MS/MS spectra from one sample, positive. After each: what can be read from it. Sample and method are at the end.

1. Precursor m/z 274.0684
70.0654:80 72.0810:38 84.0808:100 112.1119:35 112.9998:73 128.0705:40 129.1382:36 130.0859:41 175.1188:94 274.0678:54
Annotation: Tentatively Methyl 2-acetamido-2-deoxy-glucopyranoside, COC1OC(CO)C(O)C(O)C1NC(C)=O or a related isomer (C9H17NO6, [M+K]+). This ion alone may not settle the call. (p = 0.54). RT 0.3 min.
Fragment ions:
70.0654 C4H8N+
72.0810 C4H10N+
84.0808 C5H10N+
112.1119 C7H14N+
112.9998 C3H6KO2+
128.0705 C6H10NO2+
130.0859 C6H12NO2+
274.0678 C9H17KNO6+ precursor

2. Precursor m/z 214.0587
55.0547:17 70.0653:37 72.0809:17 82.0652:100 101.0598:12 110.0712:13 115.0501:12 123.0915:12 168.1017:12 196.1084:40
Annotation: Ion formula probably C6H13KN3O3+. (p = 0.79). RT 0.3 min.
Fragment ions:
55.0547 C4H7+
70.0653 C4H8N+
72.0809 C4H10N+
82.0652 C5H8N+
101.0598 C5H9O2+
110.0712 C5H8N3+
115.0501 C4H7N2O2+ (loss of C2H6KNO)
Ranked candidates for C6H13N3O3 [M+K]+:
Citrulline, NC(=O)NCCCC(N)C(=O)O: 0.19
other: 0.81

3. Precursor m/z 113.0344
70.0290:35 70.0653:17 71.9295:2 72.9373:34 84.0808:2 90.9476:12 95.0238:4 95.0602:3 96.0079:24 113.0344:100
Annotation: Likely Uracil, O=c1cc[nH]c(=O)[nH]1 (C4H4N2O2, [M+H]+). RT 0.3 min.

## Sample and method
Organism or sample type: Rattus
MS platform: Q Exactive
Preparation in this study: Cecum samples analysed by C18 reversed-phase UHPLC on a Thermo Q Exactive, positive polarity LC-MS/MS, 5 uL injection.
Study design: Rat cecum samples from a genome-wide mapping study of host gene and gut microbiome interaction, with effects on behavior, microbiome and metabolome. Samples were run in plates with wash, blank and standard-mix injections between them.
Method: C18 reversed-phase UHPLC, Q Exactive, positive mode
Material: cecum
Title: SEED - Rat Cecum
Repository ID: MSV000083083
